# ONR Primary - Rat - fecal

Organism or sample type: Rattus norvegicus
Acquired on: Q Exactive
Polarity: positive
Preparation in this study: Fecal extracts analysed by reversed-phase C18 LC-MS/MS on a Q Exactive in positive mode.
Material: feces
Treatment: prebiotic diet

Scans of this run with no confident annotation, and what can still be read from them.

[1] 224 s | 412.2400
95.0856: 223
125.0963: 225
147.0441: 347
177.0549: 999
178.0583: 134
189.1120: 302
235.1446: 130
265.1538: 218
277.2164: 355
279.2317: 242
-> By mass alone: 125.0963 C8H13O+, 95.0856 C7H11+.

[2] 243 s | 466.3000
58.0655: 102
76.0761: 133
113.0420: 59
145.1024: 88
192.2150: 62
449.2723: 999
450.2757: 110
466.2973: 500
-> Candidate ion formulas, none certain: C26H44NO4S+ (69% of fragment height). Losses from the precursor: NH3 to 449.2723. By mass alone: 76.0761 C3H10NO+, 58.0655 C3H8N+.

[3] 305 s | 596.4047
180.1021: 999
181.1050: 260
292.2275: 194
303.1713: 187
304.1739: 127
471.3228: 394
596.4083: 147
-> Candidate ion formulas, none certain: C35H54N3O5+ (79% of fragment height).

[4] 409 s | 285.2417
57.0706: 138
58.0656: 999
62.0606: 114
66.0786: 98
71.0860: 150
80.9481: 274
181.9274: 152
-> Best ion formula, uncertain: C17H33O3+. Another ion of the same compound would help confirm this. Some main peaks are unassigned, so the spectrum may be mixed.
